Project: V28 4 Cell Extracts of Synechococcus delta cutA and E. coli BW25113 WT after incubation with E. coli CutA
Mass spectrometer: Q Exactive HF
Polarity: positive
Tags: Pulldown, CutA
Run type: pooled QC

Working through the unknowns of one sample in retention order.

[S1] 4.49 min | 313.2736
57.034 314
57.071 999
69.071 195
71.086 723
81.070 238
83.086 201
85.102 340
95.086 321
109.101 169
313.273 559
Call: Tentatively the lipid MG 16:0 (C19H38O4, [M+H-H2O]+). (p = 0.59)

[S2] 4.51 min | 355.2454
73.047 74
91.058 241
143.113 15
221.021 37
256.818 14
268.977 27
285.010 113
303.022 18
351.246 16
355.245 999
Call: Likely siloxane background ion. (p = 0.95)

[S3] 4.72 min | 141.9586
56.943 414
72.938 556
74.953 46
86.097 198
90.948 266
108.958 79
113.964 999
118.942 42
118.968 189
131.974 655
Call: Likely inorganic or metal-containing ion. (p = 0.80)

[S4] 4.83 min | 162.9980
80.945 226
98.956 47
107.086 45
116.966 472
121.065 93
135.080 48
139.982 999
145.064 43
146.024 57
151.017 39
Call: Likely inorganic or metal-containing ion. (p = 0.80)

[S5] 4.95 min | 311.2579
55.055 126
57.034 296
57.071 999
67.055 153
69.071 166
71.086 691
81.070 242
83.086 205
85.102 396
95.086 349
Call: Ion C19H35O3+, likely [M+H-H2O]+ of C19H36O4; structure open. Likely class: Glycerolipids. A better scan would help confirm this. (p = 0.81)

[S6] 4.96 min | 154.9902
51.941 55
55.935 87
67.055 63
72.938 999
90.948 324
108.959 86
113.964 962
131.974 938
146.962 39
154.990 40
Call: Likely inorganic or metal-containing ion. (p = 0.80)

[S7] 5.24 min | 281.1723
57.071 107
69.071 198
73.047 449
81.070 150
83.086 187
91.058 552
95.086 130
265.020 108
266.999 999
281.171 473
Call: Likely siloxane background ion. (p = 0.95)

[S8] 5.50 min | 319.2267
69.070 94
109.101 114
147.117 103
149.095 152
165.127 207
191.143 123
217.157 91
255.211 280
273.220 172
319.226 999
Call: Losses from the precursor: CH2O2 + H2O to 255.211. Ion C20H31O3+, likely [M+H]+ of C20H30O3; structure open. Likely class: Prenol lipids. (p = 0.78).
Possible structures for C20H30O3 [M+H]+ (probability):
- Isosteviol, CC12CCC3C(CCC4C(C)(C(=O)O)CCCC34C)(CC1=O)C2 (35%)
- Steviol, C=C1CC23CCC4C(C)(C(=O)O)CCCC4(C)C2CCC1(O)C3 (18%)
- C=CC1(C)CCC2C(=C(O)CC3C(C)(C(=O)O)CCCC23C)C1 (9%)
- 7alpha-Hydroxykaur-16-en-19-oic acid, C=C1CC23CC1CCC2C1(C)CCCC(C)(C(=O)O)C1CC3O (4%)
- CC(C)C1=CC2=C(O)CC3C(C)(C(=O)O)CCCC3(C)C2CC1 (4%)
- other (30%)

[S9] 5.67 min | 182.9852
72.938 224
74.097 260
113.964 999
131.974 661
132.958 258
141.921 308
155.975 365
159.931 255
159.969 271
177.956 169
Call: Likely inorganic or metal-containing ion. (p = 0.80)

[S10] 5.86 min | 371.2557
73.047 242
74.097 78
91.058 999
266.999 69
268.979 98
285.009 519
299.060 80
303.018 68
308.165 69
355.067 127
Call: Likely siloxane background ion. (p = 0.95)

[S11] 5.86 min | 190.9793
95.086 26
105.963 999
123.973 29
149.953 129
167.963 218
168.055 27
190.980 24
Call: Likely inorganic or metal-containing ion. (p = 0.80)

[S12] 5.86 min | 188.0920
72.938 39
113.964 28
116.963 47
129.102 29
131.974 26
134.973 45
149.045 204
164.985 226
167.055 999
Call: Likely siloxane background ion. (p = 0.95)

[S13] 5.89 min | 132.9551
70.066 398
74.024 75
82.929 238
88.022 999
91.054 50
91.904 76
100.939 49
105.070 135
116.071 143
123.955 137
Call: No confident match or formula.

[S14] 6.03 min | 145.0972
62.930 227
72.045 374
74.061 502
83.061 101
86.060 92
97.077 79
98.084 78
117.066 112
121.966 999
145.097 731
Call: Losses from the precursor: C2H4 to 117.066. Peaks explained: 117.066 C4H9N2O2+, 74.061 C3H8NO+, 72.045 C3H6NO+. Composition C6H13N2O2+; not identified further.

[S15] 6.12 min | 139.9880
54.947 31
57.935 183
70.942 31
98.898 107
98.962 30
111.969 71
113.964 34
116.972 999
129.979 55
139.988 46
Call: Likely inorganic or metal-containing ion. (p = 0.80)

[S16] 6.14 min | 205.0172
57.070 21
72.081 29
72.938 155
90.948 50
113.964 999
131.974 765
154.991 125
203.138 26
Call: Likely inorganic or metal-containing ion. (p = 0.80)

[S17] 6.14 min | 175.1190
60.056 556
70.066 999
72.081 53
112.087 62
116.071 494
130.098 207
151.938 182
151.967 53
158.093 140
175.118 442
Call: Losses from the precursor: NH3 to 158.093, CH3NO to 130.098. [M+H]+ of C6H14N4O2; a weak lead is Arginine, NC(N)=NCCCC(N)C(=O)O or something close to it. Likely class: Carboxylic acids and derivatives. (p = 0.52).
Possible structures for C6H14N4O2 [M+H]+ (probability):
- Arginine, NC(N)=NCCCC(N)C(=O)O (34%)
- other (66%)

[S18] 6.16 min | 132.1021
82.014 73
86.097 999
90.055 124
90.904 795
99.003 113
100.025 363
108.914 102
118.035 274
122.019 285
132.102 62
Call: Losses from the precursor: C3H6 to 90.055, CH2O2 to 86.097. Ion C6H14NO2+, likely [M+H]+ of C6H13NO2; structure open. Much of the strong signal is not assigned to this ion.

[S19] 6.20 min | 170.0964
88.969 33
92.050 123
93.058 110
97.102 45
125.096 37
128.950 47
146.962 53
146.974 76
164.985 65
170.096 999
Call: Losses from the precursor: C6H6 to 92.050. Composition C12H12N+; not identified further.

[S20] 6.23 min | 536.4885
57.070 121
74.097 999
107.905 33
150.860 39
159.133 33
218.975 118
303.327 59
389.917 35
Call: Not annotated.

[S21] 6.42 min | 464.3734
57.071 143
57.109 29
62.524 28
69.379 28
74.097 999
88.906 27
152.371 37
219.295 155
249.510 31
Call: Composition C28H50NO4+; not identified further. (p = 0.90)

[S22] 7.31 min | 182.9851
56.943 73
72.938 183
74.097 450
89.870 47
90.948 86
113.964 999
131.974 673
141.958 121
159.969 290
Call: Likely inorganic or metal-containing ion. (p = 0.80)

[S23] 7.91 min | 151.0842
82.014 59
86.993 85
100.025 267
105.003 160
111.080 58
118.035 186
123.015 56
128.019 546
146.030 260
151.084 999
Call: Composition C6H12N2NaO+; not identified further. Another ion of the same compound would help confirm this. Much of the strong signal is not assigned to this ion.

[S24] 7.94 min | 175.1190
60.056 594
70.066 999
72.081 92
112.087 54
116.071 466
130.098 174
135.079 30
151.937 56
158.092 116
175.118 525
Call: Losses from the precursor: NH3 to 158.092, CH3NO to 130.098. [M+H]+ of C6H14N4O2; a weak lead is Arginine, NC(N)=NCCCC(N)C(=O)O or something close to it. Likely class: Carboxylic acids and derivatives. (p = 0.52).
Possible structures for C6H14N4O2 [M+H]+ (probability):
- Arginine, NC(N)=NCCCC(N)C(=O)O (35%)
- other (65%)

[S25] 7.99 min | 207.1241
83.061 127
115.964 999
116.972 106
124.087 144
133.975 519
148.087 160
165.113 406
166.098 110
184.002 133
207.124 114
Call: Losses from the precursor: C2H2O to 165.113. Composition C10H15N4O+; not identified further. A better scan would help confirm this. Much of the strong signal is not assigned to this ion.

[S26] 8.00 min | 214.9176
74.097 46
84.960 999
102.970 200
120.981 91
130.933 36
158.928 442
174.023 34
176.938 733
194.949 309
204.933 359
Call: Likely inorganic or metal-containing ion. (p = 0.80)

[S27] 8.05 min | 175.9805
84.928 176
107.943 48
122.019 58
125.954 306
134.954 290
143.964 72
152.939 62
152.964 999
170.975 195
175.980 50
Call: Likely inorganic or metal-containing ion. (p = 0.80)

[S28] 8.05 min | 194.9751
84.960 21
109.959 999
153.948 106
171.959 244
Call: Likely inorganic or metal-containing ion. (p = 0.80)

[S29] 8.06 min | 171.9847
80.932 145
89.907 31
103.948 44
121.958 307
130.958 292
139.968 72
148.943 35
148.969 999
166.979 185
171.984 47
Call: Likely inorganic or metal-containing ion. (p = 0.80)

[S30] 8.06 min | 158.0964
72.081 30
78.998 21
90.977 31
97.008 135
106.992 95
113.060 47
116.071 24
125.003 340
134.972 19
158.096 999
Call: No confident match or formula.

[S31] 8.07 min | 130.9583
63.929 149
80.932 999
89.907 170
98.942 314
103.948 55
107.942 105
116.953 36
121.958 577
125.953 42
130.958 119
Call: Likely inorganic or metal-containing ion. (p = 0.80)

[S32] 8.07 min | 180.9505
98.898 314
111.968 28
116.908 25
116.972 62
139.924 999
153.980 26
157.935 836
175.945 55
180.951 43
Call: Likely inorganic or metal-containing ion. (p = 0.80)

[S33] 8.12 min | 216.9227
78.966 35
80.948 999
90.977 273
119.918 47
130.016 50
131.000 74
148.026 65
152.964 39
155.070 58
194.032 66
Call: Likely salt cluster ion: C2H2O4ClNa4+. (p = 0.97)

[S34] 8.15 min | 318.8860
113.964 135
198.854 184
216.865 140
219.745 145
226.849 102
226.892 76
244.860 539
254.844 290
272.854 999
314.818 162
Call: Likely inorganic or metal-containing ion. (p = 0.80)
